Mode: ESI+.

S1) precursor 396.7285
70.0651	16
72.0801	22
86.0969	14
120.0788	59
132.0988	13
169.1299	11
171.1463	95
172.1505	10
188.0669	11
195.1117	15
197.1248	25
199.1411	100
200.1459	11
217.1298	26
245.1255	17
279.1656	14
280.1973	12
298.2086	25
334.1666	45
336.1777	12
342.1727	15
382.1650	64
Low-mass fragments fit 86.0969 C5H12N+, 72.0801 C4H10N+, 70.0651 C4H8N+. No formula scored well. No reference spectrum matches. RT 287 s.

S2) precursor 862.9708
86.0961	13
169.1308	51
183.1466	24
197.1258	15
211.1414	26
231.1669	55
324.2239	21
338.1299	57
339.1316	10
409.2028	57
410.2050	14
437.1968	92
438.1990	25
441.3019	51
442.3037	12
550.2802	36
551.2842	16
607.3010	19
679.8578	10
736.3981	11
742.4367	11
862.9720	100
Low-mass fragments fit 86.0961 C5H12N+. No formula scored well. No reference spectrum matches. RT 311 s.

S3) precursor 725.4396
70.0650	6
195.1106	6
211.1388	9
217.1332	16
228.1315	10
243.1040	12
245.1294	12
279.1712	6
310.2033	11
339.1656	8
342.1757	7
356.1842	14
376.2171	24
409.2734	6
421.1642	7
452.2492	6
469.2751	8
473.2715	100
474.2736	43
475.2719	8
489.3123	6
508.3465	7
Low-mass fragments fit 70.0650 C4H8N+. No formula scored well. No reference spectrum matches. RT 334 s.

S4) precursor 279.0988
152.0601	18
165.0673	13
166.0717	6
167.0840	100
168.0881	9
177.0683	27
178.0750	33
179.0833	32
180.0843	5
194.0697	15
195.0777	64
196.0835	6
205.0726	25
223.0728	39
Tentative composition C16H16NaO3+. Another ion of the same compound would help confirm this. RT 421 s.
Annotated peaks: 194.0697 = C12H11NaO+•; 195.0777 = C12H12NaO+ (loss of C4H4O2); 223.0728 = C13H12NaO2+ (loss of C3H4O)

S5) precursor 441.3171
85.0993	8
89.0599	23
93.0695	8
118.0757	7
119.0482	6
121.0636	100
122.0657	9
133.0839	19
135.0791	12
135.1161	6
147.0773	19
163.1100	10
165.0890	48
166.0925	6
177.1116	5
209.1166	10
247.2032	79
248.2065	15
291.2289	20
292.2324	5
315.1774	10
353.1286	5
Low-mass fragments fit 135.1161 C10H15+, 93.0695 C7H9+, 89.0599 C4H9O2+. No formula scored well. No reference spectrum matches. RT 462 s.

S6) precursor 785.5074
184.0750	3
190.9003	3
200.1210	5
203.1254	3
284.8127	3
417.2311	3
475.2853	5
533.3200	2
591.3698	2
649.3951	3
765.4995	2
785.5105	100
Tentatively the lipid PS 35:5 (C41H70NO10P, [M+NH4]+). RT 629 s.

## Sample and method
Source given for the study: food metagenome
Mass spectrometer: maXis
Extract: ethanol-water
Material: food
Method: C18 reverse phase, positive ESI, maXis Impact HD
Study: GFOP - Food - Plate1-26;28
